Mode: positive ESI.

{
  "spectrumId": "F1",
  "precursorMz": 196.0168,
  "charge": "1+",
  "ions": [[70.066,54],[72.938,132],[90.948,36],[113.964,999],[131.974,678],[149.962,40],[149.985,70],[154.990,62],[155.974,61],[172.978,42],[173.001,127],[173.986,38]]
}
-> Likely inorganic or metal-containing ion. Retention time: 0.9 min.

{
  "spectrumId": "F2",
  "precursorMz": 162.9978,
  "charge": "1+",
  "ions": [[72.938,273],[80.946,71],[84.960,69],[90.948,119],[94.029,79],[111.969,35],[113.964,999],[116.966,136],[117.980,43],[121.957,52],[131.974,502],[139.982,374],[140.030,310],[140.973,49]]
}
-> Likely inorganic or metal-containing ion. Retention time: 0.9 min.

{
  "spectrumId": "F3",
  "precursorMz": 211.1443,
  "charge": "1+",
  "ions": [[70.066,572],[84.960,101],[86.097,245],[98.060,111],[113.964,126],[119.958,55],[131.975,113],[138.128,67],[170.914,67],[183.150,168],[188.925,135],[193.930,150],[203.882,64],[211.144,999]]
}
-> [M+H]+ of C11H18N2O2; a weak lead is Cyclo(proline-leucine), CC(C)CC1NC(=O)C2CCCN2C1=O or something close to it. Retention time: 0.9 min.
Possible structures for C11H18N2O2 [M+H]+ (probability): Cyclo(proline-leucine), CC(C)CC1NC(=O)C2CCCN2C1=O (0.58); something else (0.42)
Annotated peaks: 70.066 C4H8N+; 86.097 C5H12N+; 98.060 C5H8NO+; 138.128 C9H16N+ (loss of C2H3NO2); 183.150 C10H19N2O+ (loss of CO); 211.144 C11H19N2O2+ precursor

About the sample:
MS platform: Q Exactive
Method: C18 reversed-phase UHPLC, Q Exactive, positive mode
Run type: blank
Title: Lab Serum Samples - No Phree Kit 020520
